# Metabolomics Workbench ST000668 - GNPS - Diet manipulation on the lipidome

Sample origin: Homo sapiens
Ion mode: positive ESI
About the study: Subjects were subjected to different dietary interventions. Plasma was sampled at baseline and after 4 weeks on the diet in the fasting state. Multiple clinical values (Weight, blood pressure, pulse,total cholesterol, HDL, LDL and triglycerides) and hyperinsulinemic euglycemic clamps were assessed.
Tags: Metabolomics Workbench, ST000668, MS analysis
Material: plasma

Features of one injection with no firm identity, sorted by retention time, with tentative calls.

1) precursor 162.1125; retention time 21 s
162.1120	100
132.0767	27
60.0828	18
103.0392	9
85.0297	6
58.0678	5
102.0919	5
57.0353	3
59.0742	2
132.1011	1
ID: Losses from the precursor: C3H9N to 103.0392, C2H4O2 to 102.0919. The ion is C7H16NO3+. This scan alone may not settle the call.

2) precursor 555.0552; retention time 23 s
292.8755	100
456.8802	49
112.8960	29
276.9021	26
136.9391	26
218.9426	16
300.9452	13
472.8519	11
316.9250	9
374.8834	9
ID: Reads as inorganic or metal-containing ion. Confidence 0.80.

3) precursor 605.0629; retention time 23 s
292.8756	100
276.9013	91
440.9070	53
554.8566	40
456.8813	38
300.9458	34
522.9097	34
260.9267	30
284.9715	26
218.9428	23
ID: Reads as inorganic or metal-containing ion. Confidence 0.80.

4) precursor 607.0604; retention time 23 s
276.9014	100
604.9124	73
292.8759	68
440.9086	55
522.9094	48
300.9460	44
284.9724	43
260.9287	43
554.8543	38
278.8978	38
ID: Reads as inorganic or metal-containing ion. Confidence 0.80.

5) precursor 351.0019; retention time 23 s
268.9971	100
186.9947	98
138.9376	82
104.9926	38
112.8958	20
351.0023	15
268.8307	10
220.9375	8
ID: Probably not a sample metabolite as such: salt cluster ion, C8H12O8Na5+. Confidence 0.88.

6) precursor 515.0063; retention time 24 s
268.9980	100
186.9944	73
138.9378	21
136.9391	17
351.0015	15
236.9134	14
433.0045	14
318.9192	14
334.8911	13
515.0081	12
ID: Reads as inorganic or metal-containing ion. Confidence 0.80.

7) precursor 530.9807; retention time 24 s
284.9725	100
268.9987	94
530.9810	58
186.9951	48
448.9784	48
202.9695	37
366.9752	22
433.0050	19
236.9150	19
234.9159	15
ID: Reads as inorganic or metal-containing ion. Confidence 0.80.

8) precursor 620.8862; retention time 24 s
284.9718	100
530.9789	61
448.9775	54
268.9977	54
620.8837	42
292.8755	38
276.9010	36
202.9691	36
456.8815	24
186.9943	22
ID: Reads as inorganic or metal-containing ion. Confidence 0.80.

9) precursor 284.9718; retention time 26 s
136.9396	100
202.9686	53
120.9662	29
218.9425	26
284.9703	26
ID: Reads as inorganic or metal-containing ion. Confidence 0.80.

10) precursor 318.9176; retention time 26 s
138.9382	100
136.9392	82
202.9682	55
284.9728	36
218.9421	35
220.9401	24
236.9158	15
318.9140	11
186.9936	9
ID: Reads as inorganic or metal-containing ion. Confidence 0.80.

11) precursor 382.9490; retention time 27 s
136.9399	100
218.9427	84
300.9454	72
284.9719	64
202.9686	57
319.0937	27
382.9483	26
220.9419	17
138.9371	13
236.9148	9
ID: Reads as inorganic or metal-containing ion. Confidence 0.80.

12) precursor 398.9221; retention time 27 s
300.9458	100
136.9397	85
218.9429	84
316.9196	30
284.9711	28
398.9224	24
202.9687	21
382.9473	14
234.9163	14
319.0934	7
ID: Reads as inorganic or metal-containing ion. Confidence 0.80.

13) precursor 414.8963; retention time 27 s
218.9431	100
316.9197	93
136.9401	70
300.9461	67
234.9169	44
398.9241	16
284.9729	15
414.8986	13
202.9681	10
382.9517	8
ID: Reads as inorganic or metal-containing ion. Confidence 0.80.

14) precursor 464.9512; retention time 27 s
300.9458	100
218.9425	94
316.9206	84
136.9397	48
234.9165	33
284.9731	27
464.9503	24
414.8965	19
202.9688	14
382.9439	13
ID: Reads as inorganic or metal-containing ion. Confidence 0.80.

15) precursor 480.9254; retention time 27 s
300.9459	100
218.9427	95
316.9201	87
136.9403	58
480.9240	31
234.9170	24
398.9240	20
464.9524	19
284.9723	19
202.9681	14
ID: Reads as inorganic or metal-containing ion. Confidence 0.80.

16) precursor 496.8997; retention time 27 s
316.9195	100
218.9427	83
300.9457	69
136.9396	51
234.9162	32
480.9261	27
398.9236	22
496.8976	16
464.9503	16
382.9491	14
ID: Reads as inorganic or metal-containing ion. Confidence 0.80.

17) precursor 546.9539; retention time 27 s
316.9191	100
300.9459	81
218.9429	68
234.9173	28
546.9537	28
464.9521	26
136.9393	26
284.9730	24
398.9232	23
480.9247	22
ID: Reads as inorganic or metal-containing ion. Confidence 0.80.

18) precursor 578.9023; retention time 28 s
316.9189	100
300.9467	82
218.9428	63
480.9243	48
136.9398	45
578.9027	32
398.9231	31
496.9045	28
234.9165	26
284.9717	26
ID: Reads as inorganic or metal-containing ion. Confidence 0.80.

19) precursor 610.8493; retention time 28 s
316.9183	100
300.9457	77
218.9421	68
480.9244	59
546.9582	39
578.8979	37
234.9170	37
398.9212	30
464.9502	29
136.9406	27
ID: Reads as inorganic or metal-containing ion. Confidence 0.80.

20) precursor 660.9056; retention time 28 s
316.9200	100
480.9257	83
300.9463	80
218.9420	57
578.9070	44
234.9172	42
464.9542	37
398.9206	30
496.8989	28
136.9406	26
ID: Reads as inorganic or metal-containing ion. Confidence 0.80.

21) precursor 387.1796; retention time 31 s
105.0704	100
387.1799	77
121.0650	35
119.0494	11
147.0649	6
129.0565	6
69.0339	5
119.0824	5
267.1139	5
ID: Fragment formulas: 121.0650 C8H9O+, 119.0494 C8H7O+, 105.0704 C8H9+. [M+H]+ of C22H26O6; best candidate, uncertain: Cc1ccc(C2OC3COC(c4ccc(C)cc4)OC3C(C(O)CO)O2)cc1. Confidence 0.60.
Chance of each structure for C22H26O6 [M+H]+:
  0.60 Cc1ccc(C2OC3COC(c4ccc(C)cc4)OC3C(C(O)CO)O2)cc1
  0.05 Cc1ccc(COC2OC3COC(c4ccc(C)cc4)OC3C(O)C2O)cc1
  0.35 other

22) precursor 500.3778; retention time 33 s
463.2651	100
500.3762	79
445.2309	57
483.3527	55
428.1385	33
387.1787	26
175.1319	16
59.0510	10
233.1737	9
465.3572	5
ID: Losses from the precursor: NH3 to 483.3527. Best ion formula, uncertain: C24H54NO9+. This scan alone may not settle the call. Much of the strong signal is not assigned to this ion.

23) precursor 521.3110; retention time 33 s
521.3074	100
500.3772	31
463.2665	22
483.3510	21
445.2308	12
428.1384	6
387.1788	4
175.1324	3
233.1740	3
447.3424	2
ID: Best ion formula, uncertain: C24H50KO9+.

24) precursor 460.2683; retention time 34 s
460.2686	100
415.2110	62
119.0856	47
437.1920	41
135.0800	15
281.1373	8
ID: Losses from the precursor: C2H7N to 415.2110. Best ion formula, uncertain: C26H38NO6+. Confidence 0.59.

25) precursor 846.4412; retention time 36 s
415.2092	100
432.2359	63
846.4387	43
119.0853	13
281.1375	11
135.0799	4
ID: Best ion formula, uncertain: C48H64NO12+. Another ion of the same compound would help confirm this. Confidence 0.76.

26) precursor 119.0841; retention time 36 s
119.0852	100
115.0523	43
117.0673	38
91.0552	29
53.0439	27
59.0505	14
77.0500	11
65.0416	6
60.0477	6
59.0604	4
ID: Best ion formula, uncertain: C9H11+. Much of the strong signal is not assigned to this ion.

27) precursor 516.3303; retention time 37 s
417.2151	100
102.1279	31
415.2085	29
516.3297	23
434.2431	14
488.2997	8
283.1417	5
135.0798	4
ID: Formula candidates: C30H46NO6+ (84% of fragment height). Assuming C30H46NO6+: assigned ions: 415.2085 C24H31O6+, 102.1279 C6H16N+. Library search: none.

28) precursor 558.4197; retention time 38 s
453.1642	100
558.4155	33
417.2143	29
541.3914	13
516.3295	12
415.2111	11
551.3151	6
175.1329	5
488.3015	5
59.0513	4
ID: Losses from the precursor: NH3 to 541.3914. Best ion formula, uncertain: C27H60NO10+. This scan alone may not settle the call. Much of the strong signal is not assigned to this ion.

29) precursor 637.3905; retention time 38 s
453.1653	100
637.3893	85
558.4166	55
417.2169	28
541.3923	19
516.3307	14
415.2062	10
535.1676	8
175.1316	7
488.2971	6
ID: Best ion formula, uncertain: C30H62KO11+. Another ion of the same compound would help confirm this. Much of the strong signal is not assigned to this ion.

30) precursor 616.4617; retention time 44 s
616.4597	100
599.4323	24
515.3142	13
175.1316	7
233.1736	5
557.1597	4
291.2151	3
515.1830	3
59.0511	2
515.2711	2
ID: [M+NH4]+ of C30H62O11; best candidate, uncertain: PPG (10), CC(O)COC(C)COC(C)COC(C)COC(C)COC(C)COC(C)COC(C)COC(C)COC(C)CO. This scan alone may not settle the call. Confidence 0.63.
Chance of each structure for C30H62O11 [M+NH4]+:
  0.63 PPG (10), CC(O)COC(C)COC(C)COC(C)COC(C)COC(C)COC(C)COC(C)COC(C)COC(C)CO
  0.37 other
